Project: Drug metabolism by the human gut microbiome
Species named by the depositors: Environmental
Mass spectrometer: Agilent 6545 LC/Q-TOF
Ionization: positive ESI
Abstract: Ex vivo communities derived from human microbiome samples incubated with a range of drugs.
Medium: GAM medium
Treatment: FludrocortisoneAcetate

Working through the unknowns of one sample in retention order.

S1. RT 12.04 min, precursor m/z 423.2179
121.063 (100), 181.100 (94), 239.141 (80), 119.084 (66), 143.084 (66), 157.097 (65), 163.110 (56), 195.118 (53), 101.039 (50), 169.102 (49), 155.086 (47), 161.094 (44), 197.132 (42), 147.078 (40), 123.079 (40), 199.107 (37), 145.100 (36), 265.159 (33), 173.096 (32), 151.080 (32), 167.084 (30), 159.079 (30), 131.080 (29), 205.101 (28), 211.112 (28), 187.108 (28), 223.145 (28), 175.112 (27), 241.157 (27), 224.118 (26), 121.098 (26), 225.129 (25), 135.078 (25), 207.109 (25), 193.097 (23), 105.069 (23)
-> [M+H]+ of C23H31FO6; probably Fludrocortisone acetate, CC(=O)OCC(=O)C1(O)CCC2C3CCC4=CC(=O)CCC4(C)C3(F)C(O)CC21C or a near isomer. Likely class: Steroids and steroid derivatives. Estimated probability 0.88.
Peaks:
  105.069 C8H9+
  119.084 C9H11+
  121.063 C8H9O+
  123.079 C8H11O+
  143.084 C11H11+
  145.100 C11H13+
  159.079 C11H11O+
  163.110 C11H15O+
  167.084 C13H11+
  225.129 C13H18FO2+
  265.159 C16H22FO2+
Chance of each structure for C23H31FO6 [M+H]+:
  Fludrocortisone acetate, CC(=O)OCC(=O)C1(O)CCC2C3CCC4=CC(=O)CCC4(C)C3(F)C(O)CC21C, p=35%
  CC(=O)OC1(C(=O)CO)CCC2C3CCC4=CC(=O)CCC4(C)C3(F)C(O)CC21C, p=5%
  not listed, p=60%

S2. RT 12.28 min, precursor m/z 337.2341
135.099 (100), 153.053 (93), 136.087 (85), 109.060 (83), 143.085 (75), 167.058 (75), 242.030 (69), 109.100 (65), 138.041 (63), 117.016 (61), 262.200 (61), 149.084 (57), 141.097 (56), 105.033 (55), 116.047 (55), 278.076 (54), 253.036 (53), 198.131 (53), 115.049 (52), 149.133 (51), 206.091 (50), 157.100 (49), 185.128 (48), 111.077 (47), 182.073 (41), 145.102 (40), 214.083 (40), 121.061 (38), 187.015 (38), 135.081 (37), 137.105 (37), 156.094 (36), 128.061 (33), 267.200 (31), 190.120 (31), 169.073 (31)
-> Neutral losses: C2H5NO2 to 262.200. Fragments with one fitting formula: 149.133 C11H17+, 145.102 C11H13+, 135.081 C9H11O+, 115.049 C4H7N2O2+.

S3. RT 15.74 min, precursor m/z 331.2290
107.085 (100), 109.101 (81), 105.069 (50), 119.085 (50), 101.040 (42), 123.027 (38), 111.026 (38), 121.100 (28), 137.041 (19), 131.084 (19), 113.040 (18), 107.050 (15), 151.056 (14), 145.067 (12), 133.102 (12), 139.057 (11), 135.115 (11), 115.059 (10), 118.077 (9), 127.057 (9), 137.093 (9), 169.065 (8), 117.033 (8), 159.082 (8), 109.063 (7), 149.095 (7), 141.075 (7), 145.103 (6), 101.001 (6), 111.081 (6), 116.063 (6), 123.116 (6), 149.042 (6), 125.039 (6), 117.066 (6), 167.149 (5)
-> Fragments with one fitting formula: 133.102 C10H13+, 123.116 C9H15+, 119.085 C9H11+, 111.081 C7H11O+, 109.101 C8H13+, 107.085 C8H11+, 107.050 C7H7O+. Ranked ion formulas (unconfirmed): C18H35O3S+ 0.21.
